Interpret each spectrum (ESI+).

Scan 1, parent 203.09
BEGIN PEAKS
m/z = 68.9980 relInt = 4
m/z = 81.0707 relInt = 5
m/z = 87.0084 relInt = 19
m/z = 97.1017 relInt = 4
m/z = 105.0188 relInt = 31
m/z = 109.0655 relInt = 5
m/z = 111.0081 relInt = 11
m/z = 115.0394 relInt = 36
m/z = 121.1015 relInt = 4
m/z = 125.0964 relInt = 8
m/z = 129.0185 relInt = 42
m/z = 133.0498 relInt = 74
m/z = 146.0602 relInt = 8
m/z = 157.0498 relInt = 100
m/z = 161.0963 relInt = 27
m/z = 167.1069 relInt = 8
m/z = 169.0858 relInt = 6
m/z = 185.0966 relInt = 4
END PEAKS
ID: Small ions: 157.0498 C7H9O4+, 133.0498 C5H9O4+, 129.0185 C5H5O4+, 125.0964 C8H13O+, 115.0394 C5H7O3+, 105.0188 C3H5O4+. Eluted at 43.7 min.

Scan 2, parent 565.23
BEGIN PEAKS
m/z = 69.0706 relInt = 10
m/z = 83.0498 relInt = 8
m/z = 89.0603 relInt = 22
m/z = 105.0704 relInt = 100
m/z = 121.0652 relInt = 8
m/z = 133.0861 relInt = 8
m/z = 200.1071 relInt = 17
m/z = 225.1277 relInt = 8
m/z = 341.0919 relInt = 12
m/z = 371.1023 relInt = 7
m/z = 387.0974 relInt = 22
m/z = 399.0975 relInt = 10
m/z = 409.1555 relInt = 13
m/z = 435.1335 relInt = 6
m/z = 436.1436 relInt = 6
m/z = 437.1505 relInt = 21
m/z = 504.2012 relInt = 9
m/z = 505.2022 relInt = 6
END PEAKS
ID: Small ions: 133.0861 C6H13O3+, 121.0652 C8H9O+, 105.0704 C8H9+, 89.0603 C4H9O2+, 83.0498 C5H7O+. Possible markers: 89.0603 (polyethylene glycol unit). Eluted at 43.7 min.

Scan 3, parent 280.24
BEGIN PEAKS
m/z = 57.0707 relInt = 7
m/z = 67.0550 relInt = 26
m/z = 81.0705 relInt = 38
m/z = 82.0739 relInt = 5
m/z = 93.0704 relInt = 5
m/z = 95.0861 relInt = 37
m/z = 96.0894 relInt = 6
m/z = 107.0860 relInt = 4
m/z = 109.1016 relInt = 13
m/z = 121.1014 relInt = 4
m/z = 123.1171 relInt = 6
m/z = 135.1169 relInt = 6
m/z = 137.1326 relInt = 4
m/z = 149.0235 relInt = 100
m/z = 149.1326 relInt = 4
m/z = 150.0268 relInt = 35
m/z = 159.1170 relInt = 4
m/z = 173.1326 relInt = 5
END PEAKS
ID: Small ions: 135.1169 C10H15+, 123.1171 C9H15+, 109.1016 C8H13+, 95.0861 C7H11+. Eluted at 43.7 min.

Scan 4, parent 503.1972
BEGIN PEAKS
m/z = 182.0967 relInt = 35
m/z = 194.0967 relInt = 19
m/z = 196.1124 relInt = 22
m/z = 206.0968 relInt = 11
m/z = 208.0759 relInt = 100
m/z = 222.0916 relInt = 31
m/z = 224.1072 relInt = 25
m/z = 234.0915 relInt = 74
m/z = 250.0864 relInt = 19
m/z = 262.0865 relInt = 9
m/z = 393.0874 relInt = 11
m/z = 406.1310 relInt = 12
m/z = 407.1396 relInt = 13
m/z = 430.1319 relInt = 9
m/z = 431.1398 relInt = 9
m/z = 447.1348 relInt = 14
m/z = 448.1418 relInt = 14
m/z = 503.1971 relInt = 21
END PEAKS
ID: Unassigned. Eluted at 43.7 min.

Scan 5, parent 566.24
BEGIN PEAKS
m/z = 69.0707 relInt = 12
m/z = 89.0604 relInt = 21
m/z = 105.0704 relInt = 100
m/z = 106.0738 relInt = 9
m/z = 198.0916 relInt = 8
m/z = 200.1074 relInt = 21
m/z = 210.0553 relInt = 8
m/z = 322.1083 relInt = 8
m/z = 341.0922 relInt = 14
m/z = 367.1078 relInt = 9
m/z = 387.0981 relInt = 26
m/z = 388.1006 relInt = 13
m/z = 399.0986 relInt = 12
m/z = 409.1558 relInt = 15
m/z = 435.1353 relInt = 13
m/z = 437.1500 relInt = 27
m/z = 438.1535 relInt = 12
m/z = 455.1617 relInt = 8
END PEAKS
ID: Small ions: 105.0704 C8H9+. Eluted at 43.7 min.

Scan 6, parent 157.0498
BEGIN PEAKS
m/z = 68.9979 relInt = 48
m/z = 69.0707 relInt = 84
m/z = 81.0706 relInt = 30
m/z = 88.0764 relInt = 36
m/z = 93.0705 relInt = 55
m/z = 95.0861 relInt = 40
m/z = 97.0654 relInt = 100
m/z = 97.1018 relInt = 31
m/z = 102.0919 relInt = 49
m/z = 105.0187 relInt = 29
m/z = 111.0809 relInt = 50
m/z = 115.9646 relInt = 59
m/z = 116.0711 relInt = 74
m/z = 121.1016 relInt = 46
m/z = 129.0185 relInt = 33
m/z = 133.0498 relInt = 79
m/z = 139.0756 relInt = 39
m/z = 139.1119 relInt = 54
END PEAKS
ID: Small ions: 129.0185 C5H5O4+, 105.0187 C3H5O4+, 97.0654 C6H9O+. Eluted at 43.8 min.

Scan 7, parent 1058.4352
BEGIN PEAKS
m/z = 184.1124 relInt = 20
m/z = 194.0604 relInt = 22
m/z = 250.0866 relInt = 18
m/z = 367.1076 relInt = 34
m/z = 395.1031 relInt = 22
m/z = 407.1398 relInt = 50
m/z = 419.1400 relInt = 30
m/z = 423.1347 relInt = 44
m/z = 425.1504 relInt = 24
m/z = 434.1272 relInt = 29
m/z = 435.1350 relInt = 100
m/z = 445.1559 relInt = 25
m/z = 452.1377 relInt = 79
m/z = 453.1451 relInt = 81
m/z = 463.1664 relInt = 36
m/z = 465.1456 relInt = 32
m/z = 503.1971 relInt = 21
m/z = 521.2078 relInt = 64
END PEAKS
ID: Not annotated. Eluted at 43.8 min.

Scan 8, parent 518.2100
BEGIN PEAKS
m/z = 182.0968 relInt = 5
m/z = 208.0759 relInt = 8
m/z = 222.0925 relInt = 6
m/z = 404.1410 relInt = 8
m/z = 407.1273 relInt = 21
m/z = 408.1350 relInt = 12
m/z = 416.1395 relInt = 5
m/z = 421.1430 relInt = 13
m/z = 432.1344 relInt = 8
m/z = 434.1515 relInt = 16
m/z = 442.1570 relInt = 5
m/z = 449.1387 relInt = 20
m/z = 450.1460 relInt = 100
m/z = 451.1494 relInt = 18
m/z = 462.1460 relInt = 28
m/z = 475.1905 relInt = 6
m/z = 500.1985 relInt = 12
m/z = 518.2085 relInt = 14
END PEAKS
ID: Unknown. Eluted at 43.8 min.

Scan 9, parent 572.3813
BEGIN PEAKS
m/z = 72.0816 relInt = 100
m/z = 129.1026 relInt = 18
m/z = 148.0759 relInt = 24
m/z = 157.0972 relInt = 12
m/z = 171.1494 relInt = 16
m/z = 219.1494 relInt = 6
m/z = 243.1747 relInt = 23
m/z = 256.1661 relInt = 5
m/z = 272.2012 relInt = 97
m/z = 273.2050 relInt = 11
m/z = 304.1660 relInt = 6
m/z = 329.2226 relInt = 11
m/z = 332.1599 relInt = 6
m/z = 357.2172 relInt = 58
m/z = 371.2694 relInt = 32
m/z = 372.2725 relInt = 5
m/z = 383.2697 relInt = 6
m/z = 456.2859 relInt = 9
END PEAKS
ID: Small ions: 171.1494 C9H19N2O+, 157.0972 C7H13N2O2+, 129.1026 C6H13N2O+. Eluted at 43.8 min.

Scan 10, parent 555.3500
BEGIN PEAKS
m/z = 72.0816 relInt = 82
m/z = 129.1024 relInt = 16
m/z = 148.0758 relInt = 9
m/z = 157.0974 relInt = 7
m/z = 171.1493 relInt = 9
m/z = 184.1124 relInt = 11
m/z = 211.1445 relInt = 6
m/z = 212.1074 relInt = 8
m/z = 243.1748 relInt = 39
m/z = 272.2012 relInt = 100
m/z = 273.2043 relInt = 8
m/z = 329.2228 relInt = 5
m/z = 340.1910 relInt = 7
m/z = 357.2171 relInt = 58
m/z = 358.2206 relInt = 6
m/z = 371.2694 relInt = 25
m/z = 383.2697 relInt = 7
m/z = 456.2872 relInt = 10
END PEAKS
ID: Small ions: 171.1493 C9H19N2O+, 157.0974 C7H13N2O2+, 129.1024 C6H13N2O+. Eluted at 43.8 min.

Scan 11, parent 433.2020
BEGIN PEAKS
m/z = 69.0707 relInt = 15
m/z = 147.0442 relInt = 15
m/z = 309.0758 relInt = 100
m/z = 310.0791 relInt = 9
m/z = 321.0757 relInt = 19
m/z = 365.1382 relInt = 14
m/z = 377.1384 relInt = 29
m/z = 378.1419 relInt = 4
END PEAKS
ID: No confident match or formula. Eluted at 43.8 min.

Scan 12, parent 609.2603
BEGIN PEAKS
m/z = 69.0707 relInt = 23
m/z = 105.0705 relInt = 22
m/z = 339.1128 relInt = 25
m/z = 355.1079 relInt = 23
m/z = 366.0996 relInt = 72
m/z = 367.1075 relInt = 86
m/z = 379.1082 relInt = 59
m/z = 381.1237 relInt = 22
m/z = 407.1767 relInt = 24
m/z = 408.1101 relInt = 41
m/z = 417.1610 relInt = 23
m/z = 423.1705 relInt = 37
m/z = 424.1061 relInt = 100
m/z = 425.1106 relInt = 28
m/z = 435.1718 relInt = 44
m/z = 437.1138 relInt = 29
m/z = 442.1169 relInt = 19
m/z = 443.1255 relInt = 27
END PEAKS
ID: Small ions: 105.0705 C8H9+. Eluted at 43.9 min.

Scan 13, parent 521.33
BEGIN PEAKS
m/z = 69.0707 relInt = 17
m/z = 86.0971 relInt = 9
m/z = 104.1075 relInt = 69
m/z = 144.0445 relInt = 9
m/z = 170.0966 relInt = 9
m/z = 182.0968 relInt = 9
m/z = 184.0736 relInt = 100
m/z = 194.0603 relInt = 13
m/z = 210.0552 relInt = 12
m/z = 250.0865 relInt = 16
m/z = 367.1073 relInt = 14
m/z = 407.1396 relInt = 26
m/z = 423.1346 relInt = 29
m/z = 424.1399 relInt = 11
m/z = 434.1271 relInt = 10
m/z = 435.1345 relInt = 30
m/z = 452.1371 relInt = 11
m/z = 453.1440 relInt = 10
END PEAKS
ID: Small ions: 170.0966 C12H12N+, 104.1075 C5H14NO+, 86.0971 C5H12N+. Possible markers: 104.1075 (choline). Eluted at 43.9 min.

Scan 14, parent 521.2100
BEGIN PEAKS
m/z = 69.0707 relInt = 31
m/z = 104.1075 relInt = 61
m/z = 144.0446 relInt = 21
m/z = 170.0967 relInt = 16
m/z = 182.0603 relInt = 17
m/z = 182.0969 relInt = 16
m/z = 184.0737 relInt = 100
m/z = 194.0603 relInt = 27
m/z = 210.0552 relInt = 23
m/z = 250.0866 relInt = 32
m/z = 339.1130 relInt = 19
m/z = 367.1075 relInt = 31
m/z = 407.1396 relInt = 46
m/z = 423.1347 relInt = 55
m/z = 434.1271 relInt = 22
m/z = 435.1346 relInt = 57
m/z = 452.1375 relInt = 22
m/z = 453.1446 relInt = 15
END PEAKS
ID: Small ions: 170.0967 C12H12N+, 104.1075 C5H14NO+. Possible markers: 104.1075 (choline). Eluted at 43.9 min.

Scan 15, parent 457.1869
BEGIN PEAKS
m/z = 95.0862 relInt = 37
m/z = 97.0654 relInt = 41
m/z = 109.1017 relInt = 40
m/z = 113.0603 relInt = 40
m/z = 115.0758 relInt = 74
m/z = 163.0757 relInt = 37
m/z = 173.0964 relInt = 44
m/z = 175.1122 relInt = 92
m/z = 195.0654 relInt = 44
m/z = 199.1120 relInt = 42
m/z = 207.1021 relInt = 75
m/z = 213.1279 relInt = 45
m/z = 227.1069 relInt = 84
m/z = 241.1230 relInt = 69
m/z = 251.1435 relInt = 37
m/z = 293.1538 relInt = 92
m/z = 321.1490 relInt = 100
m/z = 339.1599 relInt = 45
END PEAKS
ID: Small ions: 115.0758 C6H11O2+, 113.0603 C6H9O2+, 109.1017 C8H13+, 97.0654 C6H9O+. Eluted at 43.9 min.

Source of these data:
Source: Aspergillus terreus
Instrument: Q Exactive
Study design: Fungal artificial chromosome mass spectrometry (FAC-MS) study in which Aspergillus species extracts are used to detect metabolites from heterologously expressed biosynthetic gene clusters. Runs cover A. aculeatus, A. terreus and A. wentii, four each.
Dataset: FAC-MS A terreus
Accession: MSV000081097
